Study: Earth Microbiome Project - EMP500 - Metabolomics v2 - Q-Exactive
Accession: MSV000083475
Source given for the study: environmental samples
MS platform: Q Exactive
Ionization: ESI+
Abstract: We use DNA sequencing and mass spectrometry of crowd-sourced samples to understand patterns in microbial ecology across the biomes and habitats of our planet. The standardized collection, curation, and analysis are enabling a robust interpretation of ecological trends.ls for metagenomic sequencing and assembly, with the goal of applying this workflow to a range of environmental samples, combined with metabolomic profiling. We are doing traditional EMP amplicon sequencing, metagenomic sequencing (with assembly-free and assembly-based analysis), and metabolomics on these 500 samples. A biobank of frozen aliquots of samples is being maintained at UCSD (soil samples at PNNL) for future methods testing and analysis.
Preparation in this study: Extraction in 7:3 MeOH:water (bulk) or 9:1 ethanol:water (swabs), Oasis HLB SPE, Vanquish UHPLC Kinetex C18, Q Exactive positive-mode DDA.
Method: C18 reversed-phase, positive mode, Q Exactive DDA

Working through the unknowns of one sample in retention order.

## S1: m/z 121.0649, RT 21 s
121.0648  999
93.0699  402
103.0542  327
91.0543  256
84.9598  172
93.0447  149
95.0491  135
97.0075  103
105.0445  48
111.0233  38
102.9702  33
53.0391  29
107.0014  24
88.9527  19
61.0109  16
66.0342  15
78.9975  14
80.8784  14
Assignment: Composition C8H9O+; not identified further. A better scan would help confirm this.
Peak formulas, by exact mass: 121.0648 precursor | 103.0542 C8H7+ (loss of H2O) | 95.0491 C6H7O+ (loss of C2H2) | 93.0699 C7H9+ (loss of CO) | 91.0543 C7H7+ (loss of CH2O) | 53.0391 C4H5+ (loss of C4H4O)

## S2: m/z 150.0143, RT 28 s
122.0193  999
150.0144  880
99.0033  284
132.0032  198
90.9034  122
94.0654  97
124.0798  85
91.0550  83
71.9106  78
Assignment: Mass differences fit H2O to 132.0032, CO to 122.0193.

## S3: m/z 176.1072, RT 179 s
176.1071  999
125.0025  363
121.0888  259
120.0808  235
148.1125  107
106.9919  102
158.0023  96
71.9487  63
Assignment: Best ion formula, uncertain: C11H14NO+.

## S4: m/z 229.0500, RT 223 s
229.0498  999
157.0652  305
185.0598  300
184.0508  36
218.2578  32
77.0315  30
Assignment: Ion C13H9O4+, likely [M+H]+ of C13H8O4; structure open.
Peak formulas, by exact mass: 229.0498 precursor | 185.0598 C12H9O2+ (loss of CO2) | 157.0652 C11H9O+ (loss of C2O3)
Chance of each structure for C13H8O4 [M+H]+: Urolithin, O=c1oc2cc(O)ccc2c2ccc(O)cc12 (11%) | not listed (89%)

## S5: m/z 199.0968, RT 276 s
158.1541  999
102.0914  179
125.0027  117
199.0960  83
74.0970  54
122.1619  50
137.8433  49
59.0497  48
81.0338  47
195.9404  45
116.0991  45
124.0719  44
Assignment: Unknown.

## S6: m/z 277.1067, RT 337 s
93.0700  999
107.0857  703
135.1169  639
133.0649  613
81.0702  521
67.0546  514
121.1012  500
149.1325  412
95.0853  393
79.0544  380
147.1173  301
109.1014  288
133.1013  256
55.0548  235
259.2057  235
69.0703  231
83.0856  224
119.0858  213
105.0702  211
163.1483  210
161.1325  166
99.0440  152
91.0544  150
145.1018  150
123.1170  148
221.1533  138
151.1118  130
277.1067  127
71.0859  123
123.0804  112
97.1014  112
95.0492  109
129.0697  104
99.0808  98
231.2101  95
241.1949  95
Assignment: Best ion formula, uncertain: C15H17O5+. Another ion of the same compound would help confirm this.
Peak formulas, by exact mass: 277.1067 precursor | 161.1325 C12H17+ | 147.1173 C11H15+ | 145.1018 C11H13+ | 133.1013 C10H13+ | 133.0649 C9H9O+ | 129.0697 C10H9+ | 123.0804 C8H11O+ | 121.1012 C9H13+ | 119.0858 C9H11+ | 109.1014 C8H13+ | 107.0857 C8H11+ | 105.0702 C8H9+ | 99.0808 C6H11O+ | 99.0440 C5H7O2+ | 97.1014 C7H13+ | 95.0853 C7H11+ | 95.0492 C6H7O+ | 93.0700 C7H9+ | 91.0544 C7H7+ | 83.0856 C6H11+ | 81.0702 C6H9+ | 79.0544 C6H7+ | 71.0859 C5H11+ | 69.0703 C5H9+ | 67.0546 C5H7+ | 55.0548 C4H7+

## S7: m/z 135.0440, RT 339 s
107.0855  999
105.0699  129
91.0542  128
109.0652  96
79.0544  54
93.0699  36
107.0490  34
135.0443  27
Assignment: Composition C8H7O2+; not identified further. Much of the strong signal is not assigned to this ion.

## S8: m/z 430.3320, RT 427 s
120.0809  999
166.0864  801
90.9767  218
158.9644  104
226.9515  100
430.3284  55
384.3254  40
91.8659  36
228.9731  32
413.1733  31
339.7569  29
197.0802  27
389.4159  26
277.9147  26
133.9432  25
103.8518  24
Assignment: Tentatively the lipid FA 18:1 amide of phenylalanine (C27H43NO3, [M+H]+).
Peak formulas, by exact mass: 430.3284 precursor | 166.0864 C9H12NO2+ | 120.0809 C8H10N+

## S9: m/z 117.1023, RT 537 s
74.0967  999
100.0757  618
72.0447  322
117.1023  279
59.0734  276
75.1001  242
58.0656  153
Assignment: [M+H]+ of C5H12N2O, probably 1,1-diethylurea, CCN(CC)C(N)=O. Class: Organic carbonic acids and derivatives.
Peak formulas, by exact mass: 117.1023 precursor | 100.0757 C5H10NO+ (loss of NH3) | 74.0967 C4H12N+ (loss of HNCO) | 72.0447 C3H6NO+ (loss of C2H7N) | 58.0656 C3H8N+ (loss of C2H5NO)
Chance of each structure for C5H12N2O [M+H]+: 1,1-diethylurea, CCN(CC)C(N)=O (73%) | not listed (27%)
